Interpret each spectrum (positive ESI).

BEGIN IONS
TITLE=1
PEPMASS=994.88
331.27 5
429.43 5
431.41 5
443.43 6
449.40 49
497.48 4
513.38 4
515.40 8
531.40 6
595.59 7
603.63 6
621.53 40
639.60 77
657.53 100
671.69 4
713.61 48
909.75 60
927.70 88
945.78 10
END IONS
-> Assigned ions: 713.61 C46H81O5+, 639.60 C40H79O5+, 443.43 C31H55O+. Best ion formula, uncertain: C64H116NO6+. Observed at 19.7 min.

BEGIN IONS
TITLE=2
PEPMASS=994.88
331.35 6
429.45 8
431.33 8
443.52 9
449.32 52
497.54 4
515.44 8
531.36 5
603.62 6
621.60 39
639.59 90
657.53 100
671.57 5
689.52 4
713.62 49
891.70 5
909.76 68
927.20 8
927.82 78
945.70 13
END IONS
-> Peaks explained: 927.82 C63H107O4+, 639.59 C40H79O5+, 449.32 C27H45O5+. Best ion formula, uncertain: C64H116NO6+. Observed at 19.8 min.

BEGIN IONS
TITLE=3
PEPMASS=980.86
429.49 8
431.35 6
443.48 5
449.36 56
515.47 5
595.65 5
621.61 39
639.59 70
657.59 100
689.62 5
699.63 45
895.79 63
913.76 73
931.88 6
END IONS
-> Assigned ions: 895.79 C62H103O3+, 657.59 C43H77O4+, 639.59 C40H79O5+. Best ion formula, uncertain: C63H114NO6+. Class: Glycerolipids. Observed at 20.5 min.

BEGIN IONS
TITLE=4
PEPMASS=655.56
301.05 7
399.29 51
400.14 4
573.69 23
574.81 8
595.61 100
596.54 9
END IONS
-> Likely inorganic or metal-containing ion. Observed at 23.2 min.

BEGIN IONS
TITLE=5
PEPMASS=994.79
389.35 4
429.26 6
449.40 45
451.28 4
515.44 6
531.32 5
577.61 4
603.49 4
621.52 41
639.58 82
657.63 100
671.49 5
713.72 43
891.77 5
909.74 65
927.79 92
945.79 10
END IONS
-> Fragment formulas: 927.79 C62H103O5+, 657.63 C48H81+. Best ion formula, uncertain: C65H104NO6+. Observed at 23.8 min.

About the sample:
Sample origin: Celastrus orbiculatus
Mass spectrometer: Thermo LTQ
Study design: Fractions and isolated compounds from Celastrus orbiculatus were analysed by mass spectrometry, focusing on dihydroagarofuran sesquiterpenoids. No comparison between experimental groups is defined.
Project: 20200424 Celastrace orbiculatus CBNU
